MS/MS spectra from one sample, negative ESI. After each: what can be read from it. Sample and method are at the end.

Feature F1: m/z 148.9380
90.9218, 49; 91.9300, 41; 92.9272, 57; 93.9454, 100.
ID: Reads as inorganic or metal-containing ion. (p = 0.80) The spectrum may be mixed. Elutes at 9.3 min. Energy setting: 21.5.

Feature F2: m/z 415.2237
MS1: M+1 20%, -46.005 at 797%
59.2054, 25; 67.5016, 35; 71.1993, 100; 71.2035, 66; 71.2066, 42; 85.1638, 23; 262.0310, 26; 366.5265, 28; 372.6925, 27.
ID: Best ion formula, uncertain: C23H31N2O5-. This ion alone may not settle the call. Some main peaks are unassigned, so the spectrum may be mixed. Elutes at 9.3 min. Energy setting: 21.5.

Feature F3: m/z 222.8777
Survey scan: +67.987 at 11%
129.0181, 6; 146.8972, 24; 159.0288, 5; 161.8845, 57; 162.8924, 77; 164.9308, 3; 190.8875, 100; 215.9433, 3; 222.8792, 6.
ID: Reads as inorganic or metal-containing ion. (p = 0.80). Elutes at 9.3 min. Energy setting: 21.5.

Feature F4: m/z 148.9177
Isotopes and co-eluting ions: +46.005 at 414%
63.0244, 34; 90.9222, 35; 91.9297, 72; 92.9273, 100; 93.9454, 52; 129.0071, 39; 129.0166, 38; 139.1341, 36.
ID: Reads as inorganic or metal-containing ion. (p = 0.80). Elutes at 9.3 min. Energy setting: 21.5.

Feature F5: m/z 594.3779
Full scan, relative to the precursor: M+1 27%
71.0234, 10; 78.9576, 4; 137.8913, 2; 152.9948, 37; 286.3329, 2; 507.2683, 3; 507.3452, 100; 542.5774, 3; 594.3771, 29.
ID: Probably PS O-23:0, C29H58NO9P, as [M-H]-. (p = 0.83). Elutes at 9.3 min. Energy setting: 21.5.
Peaks: 594.3771 = precursor; 507.3452 = C26H52O7P-; 152.9948 = C3H6O5P-

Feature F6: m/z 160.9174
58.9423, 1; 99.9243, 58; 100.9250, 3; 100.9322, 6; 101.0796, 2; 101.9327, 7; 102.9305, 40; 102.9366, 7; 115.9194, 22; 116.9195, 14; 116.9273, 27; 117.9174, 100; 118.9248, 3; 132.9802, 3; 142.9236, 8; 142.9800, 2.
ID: Reads as inorganic or metal-containing ion. (p = 0.80) The spectrum may be mixed. Elutes at 9.3 min. Energy setting: 21.5.

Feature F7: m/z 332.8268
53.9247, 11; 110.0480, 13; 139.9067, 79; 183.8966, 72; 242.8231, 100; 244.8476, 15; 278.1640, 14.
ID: Reads as inorganic or metal-containing ion. (p = 0.80). Elutes at 9.3 min. Energy setting: 21.5.

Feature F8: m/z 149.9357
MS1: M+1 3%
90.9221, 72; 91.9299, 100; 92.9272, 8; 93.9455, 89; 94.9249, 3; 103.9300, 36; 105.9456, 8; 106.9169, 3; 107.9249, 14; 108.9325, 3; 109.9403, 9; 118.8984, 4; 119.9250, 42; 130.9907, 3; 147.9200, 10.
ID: Reads as inorganic or metal-containing ion. (p = 0.80). Elutes at 9.3 min. Energy setting: 21.5.

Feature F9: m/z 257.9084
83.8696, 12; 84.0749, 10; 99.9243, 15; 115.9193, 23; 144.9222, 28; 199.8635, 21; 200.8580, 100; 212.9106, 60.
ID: Reads as inorganic or metal-containing ion. (p = 0.80). Elutes at 9.3 min. Energy setting: 21.5.

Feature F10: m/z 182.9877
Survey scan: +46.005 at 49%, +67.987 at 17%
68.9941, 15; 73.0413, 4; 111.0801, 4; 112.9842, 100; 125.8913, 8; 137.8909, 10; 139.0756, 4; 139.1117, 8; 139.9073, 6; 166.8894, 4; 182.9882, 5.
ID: Reads as inorganic or metal-containing ion. (p = 0.80). Elutes at 9.4 min. Energy setting: 21.5.

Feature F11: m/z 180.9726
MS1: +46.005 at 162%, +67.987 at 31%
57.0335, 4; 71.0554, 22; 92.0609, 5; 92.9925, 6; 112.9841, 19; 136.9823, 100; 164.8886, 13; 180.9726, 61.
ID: Reads as inorganic or metal-containing ion. (p = 0.80). Elutes at 9.4 min. Energy setting: 21.5.

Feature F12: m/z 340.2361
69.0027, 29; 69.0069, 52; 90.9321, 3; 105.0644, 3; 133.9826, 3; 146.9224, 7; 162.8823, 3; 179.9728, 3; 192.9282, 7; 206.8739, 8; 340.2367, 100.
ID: Best ion formula, uncertain: C23H31O2-. The selected precursor is its M+1 isotope peak. Elutes at 9.4 min. Energy setting: 21.5.

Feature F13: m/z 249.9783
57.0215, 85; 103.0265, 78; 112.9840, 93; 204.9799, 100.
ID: Reads as inorganic or metal-containing ion. A better scan would help confirm this. (p = 0.78) The spectrum may be mixed. Elutes at 9.4 min. Energy setting: 21.5.

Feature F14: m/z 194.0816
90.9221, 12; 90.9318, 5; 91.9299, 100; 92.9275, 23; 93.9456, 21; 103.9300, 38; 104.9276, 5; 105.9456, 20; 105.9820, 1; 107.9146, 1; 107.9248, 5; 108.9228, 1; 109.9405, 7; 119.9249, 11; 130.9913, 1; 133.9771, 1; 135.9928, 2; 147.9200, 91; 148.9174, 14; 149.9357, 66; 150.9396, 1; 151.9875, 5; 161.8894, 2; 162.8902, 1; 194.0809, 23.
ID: Reads as inorganic or metal-containing ion. (p = 0.80) The spectrum may be mixed. Elutes at 9.4 min. Energy setting: 21.5.

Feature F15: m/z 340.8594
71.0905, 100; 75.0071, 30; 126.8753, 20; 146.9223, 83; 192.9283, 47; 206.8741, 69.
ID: Reads as inorganic or metal-containing ion. A better scan would help confirm this. (p = 0.78) The spectrum may be mixed. Elutes at 9.4 min. Energy setting: 21.5.

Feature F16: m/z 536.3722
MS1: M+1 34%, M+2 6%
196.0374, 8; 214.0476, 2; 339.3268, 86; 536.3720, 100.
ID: A weak lead: LPE 22:0, C27H56NO7P, [M-H]-. (p = 0.67). Elutes at 9.4 min. Energy setting: 21.5.
Peaks: 536.3720 = precursor; 339.3268 = C22H43O2-; 196.0374 = C5H11NO5P-

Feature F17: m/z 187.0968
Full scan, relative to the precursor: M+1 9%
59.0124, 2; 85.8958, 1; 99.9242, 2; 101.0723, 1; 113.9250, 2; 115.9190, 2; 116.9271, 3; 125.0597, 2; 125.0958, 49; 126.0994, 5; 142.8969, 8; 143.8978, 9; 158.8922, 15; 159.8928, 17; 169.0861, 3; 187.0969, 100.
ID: Reads as inorganic or metal-containing ion. A better scan would help confirm this. (p = 0.78). Elutes at 9.4 min. Energy setting: 21.5.

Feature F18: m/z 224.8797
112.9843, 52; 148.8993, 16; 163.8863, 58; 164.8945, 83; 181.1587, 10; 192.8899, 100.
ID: Reads as inorganic or metal-containing ion. (p = 0.80). Elutes at 9.4 min. Energy setting: 21.5.

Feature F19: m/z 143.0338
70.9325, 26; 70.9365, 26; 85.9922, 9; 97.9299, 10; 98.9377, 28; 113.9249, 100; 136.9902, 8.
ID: Reads as inorganic or metal-containing ion. A better scan would help confirm this. (p = 0.78) The spectrum may be mixed. Elutes at 9.4 min. Energy setting: 21.5.

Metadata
Organism or sample type: Solanum lycopersicum
Mass spectrometer: Thermo Q Exactive Plus Orbitrap
Method: C30 reversed phase, negative mode
Strain: Moneymaker
Extract: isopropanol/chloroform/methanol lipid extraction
Material: roots
Treatment: hypoxia (48 h waterlogging)
Data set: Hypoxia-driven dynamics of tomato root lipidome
